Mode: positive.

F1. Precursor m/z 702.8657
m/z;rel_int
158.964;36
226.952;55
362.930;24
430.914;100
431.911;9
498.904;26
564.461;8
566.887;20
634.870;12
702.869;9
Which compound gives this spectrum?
Likely salt cluster ion: C10H6O16F6Na9+. Eluted at 12.1 min.

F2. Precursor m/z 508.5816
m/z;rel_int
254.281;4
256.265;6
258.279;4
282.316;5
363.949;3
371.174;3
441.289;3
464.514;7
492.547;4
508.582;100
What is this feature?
Ion formula probably C35H74N+. Eluted at 12.2 min.

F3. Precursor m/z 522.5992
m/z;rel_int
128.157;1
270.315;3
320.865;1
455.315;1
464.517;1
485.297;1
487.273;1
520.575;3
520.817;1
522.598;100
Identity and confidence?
Ion formula probably C36H76N+. A better scan would help confirm this. Eluted at 11.4 min.

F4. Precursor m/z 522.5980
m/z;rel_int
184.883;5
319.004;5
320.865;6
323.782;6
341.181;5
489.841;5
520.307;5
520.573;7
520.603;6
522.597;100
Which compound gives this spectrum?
Ion formula probably C36H76N+. A better scan would help confirm this. Eluted at 10.3 min.

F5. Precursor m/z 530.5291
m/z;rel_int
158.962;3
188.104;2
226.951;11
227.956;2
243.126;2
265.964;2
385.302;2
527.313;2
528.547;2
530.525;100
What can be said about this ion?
Ion formula probably C34H69NNaO+. Another ion of the same compound would help confirm this. Eluted at 11.8 min.

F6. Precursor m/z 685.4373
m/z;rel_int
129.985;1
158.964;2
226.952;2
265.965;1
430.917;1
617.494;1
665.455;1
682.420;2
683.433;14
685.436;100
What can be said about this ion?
Composition C42H63NaO4P+; not identified further. Another ion of the same compound would help confirm this. Eluted at 11.6 min.

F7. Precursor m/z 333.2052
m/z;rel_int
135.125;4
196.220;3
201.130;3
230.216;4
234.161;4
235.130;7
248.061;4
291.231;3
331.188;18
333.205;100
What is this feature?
Ion formula probably C20H29O4+. A better scan would help confirm this. Eluted at 3.8 min.

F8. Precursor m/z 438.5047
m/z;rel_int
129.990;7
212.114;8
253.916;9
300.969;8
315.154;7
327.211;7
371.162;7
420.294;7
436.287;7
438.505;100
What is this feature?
Ion formula probably C30H64N+. A better scan would help confirm this. Eluted at 10.5 min.

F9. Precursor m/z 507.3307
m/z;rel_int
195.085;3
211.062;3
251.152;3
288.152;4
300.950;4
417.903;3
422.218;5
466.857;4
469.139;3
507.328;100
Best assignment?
Ion formula probably C29H47O7+. A better scan would help confirm this. Eluted at 6.3 min.

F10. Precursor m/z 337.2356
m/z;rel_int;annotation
149.095;47;C10H13O+
150.098;5;
151.146;6;C11H19+
194.127;21;
223.130;9;C13H19O3+
235.130;6;
278.253;5;
292.231;7;
319.225;10;C20H31O3+
337.235;100;precursor
What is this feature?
Ion formula probably C20H33O4+. A better scan would help confirm this. Eluted at 6.1 min.

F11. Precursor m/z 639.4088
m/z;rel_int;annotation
135.081;3;C9H11O+
249.215;3;
275.163;3;
277.223;3;
306.179;3;
333.206;5;
499.105;3;
541.113;3;
553.319;4;
639.410;100;precursor
What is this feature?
[M+Na]+ of C33H60O10; probably Nonoxynol-9, CCCCCCCCCc1ccc(OCCOCCOCCOCCOCCOCCOCCOCCOCCO)cc1 or a near isomer. Another ion of the same compound would help confirm this. Eluted at 6.2 min.

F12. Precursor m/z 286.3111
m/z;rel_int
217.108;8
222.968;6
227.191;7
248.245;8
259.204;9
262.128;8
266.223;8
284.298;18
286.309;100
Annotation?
Composition C18H40NO+; not identified further. A better scan would help confirm this. Eluted at 8.9 min.

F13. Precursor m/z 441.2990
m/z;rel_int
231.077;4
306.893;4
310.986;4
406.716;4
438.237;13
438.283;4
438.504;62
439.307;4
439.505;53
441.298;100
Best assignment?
Ion formula probably C26H42NaO4+. Some main peaks are unassigned, so the spectrum may be mixed. Eluted at 11.1 min.

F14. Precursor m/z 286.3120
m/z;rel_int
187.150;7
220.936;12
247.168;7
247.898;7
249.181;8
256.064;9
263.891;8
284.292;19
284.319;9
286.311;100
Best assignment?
Ion formula probably C18H40NO+. A better scan would help confirm this. Eluted at 9.1 min.

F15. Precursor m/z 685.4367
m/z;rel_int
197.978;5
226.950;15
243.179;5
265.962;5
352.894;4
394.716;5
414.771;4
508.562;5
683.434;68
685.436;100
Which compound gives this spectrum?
Composition C42H63NaO4P+; not identified further. Another ion of the same compound would help confirm this. Eluted at 11.6 min.

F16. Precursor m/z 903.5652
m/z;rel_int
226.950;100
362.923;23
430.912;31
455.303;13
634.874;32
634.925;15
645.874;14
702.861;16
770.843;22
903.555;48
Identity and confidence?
Ion formula probably C55H75N4O7+. A better scan would help confirm this. Some main peaks are unassigned, so the spectrum may be mixed. Eluted at 11.0 min.

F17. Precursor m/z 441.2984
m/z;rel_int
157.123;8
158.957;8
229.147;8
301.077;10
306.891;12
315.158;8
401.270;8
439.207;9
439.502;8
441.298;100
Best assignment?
Ion formula probably C26H42NaO4+. A better scan would help confirm this. Eluted at 10.4 min.

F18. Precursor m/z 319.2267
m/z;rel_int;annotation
95.090;8;
109.065;9;C7H9O+
109.107;9;
127.076;9;C7H11O2+
239.163;100;C14H23O3+
240.162;20;
261.221;15;C18H29O+
281.181;10;
317.210;14;
319.225;16;precursor
What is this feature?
Ion formula probably C20H31O3+. Eluted at 3.7 min.
Ranked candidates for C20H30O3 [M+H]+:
- 0.30 Oxymesterone, CC12CCC(=O)C(O)=C1CCC1C2CCC2(C)C1CCC2(C)O
- 0.04 CC1(O)CC(O)C2(C)CCC3C(CCC4=CC(=O)CCC43C)C12
- 0.66 other

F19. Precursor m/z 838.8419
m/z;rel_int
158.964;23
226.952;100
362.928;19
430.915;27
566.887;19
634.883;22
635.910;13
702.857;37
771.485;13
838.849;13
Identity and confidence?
Likely salt cluster ion: C12H8O20F6Na11+. A better scan would help confirm this. Eluted at 11.4 min.

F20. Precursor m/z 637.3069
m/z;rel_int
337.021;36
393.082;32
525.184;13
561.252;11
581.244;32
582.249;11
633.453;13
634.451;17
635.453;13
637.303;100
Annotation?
Ion formula probably C33H51O8P2+. A better scan would help confirm this. Eluted at 8.5 min.

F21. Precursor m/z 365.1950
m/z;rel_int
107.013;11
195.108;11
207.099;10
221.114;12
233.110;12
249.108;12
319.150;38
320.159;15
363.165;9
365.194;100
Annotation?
Ion formula probably C18H30NaO6+. A better scan would help confirm this. Eluted at 3.8 min.

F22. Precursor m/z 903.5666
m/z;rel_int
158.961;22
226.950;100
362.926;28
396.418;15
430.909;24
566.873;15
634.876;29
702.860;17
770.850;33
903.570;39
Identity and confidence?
Ion formula probably C55H75N4O7+. A better scan would help confirm this. Some main peaks are unassigned, so the spectrum may be mixed. Eluted at 12.0 min.

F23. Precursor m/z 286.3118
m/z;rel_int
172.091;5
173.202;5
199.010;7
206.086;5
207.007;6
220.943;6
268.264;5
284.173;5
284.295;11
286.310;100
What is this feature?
Ion formula probably C18H40NO+. A better scan would help confirm this. Eluted at 8.3 min.

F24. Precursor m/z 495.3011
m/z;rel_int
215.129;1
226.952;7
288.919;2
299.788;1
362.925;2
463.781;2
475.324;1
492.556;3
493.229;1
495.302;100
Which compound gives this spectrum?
Composition C29H45NaO3P+; not identified further. Another ion of the same compound would help confirm this. Eluted at 10.0 min.

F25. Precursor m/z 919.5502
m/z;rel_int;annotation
209.043;9;C10H9O5+
226.950;24;
257.101;100;C12H17O6+
258.101;22;
260.163;8;
261.132;23;C12H21O6+
362.924;13;
685.435;9;
787.848;11;
919.553;9;precursor
Identity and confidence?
Ion formula probably C47H85O13P2+. A better scan would help confirm this. Eluted at 11.7 min.

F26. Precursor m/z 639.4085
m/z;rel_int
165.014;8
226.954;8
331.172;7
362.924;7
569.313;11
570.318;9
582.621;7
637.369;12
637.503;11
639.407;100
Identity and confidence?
Ion formula probably C33H60NaO10+. A better scan would help confirm this. Eluted at 11.6 min.

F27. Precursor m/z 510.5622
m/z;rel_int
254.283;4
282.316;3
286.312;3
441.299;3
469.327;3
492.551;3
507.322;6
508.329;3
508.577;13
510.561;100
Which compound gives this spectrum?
Ion formula probably C34H72NO+. A better scan would help confirm this. Eluted at 11.3 min.

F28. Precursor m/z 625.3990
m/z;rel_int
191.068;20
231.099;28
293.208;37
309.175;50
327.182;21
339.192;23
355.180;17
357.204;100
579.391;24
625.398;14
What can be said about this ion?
Ion formula probably C32H58NaO10+. Another ion of the same compound would help confirm this. Eluted at 5.3 min.

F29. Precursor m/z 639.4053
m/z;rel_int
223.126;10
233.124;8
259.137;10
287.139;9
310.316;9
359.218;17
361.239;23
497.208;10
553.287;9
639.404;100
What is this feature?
Ion formula probably C33H60NaO10+. Another ion of the same compound would help confirm this. Eluted at 6.1 min.

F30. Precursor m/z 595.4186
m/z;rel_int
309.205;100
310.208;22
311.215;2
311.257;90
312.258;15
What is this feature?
Ion formula probably C32H60NaO8+. Eluted at 6.8 min.

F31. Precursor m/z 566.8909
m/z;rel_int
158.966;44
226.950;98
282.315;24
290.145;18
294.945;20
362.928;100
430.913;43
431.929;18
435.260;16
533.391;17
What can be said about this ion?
Likely inorganic or metal-containing ion. A better scan would help confirm this. Eluted at 11.1 min.

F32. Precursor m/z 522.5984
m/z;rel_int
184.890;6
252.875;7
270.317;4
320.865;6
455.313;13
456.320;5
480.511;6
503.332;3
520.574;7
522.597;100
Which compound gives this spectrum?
Ion formula probably C36H76N+. A better scan would help confirm this. Eluted at 10.8 min.

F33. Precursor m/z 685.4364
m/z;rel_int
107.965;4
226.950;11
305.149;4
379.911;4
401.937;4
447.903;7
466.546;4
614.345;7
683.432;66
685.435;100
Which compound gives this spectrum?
Composition C42H63NaO4P+; not identified further. Another ion of the same compound would help confirm this. Eluted at 11.8 min.

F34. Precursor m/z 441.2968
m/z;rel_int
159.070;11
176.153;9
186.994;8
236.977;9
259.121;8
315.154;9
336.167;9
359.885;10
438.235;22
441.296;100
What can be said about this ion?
Ion formula probably C26H42NaO4+. A better scan would help confirm this. Eluted at 10.4 min.

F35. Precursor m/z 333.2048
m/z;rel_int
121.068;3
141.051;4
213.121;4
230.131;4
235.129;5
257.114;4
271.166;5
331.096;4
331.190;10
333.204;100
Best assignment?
Ion formula probably C20H29O4+. A better scan would help confirm this. Eluted at 3.7 min.

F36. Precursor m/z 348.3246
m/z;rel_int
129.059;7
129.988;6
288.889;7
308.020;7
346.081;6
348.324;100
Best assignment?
Composition C21H43NNaO+; not identified further. Another ion of the same compound would help confirm this. Eluted at 9.6 min.

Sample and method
Species: Cyanobacteria
MS platform: maXis
Preparation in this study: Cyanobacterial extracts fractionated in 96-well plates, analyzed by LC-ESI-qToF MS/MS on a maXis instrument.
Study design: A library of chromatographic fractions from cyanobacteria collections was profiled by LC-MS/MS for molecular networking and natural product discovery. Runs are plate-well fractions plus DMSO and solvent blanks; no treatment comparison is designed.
Method: LC-ESI-qToF MS/MS, maXis
Dataset: Cyanobacteria
